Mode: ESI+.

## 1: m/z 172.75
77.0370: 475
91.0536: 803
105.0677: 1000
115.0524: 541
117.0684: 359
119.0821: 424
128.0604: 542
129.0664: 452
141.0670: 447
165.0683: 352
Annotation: Formula: undetermined. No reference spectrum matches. tR 24.7 min.

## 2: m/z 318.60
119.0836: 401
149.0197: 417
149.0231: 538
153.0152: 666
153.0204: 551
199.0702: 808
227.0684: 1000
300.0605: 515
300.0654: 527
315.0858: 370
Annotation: Formula: undetermined. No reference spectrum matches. tR 24.7 min.

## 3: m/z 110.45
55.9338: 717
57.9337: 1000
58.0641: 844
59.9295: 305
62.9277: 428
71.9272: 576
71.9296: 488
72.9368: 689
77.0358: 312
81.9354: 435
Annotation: Formula: undetermined. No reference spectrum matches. tR 24.7 min.

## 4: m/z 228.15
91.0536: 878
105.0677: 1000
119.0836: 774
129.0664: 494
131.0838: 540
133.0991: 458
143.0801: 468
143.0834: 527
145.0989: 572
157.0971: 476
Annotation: Formula: undetermined. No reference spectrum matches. tR 24.7 min.

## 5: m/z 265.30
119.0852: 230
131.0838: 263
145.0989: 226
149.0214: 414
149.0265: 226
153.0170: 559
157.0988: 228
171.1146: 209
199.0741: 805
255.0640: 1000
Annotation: Formula: undetermined. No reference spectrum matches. tR 24.7 min.

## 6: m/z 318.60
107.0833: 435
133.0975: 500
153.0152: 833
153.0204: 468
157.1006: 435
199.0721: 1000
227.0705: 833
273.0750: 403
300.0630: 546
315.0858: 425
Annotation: Formula: undetermined. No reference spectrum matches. tR 24.7 min.

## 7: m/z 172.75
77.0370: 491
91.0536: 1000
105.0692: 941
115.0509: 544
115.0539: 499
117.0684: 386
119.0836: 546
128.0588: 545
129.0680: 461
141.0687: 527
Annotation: Formula: undetermined. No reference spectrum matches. tR 24.7 min.

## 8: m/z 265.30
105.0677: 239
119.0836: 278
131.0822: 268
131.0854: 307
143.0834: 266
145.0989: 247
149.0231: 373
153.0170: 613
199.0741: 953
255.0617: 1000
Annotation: Formula: undetermined. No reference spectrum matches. tR 24.7 min.

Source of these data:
Study organism: Water
Sample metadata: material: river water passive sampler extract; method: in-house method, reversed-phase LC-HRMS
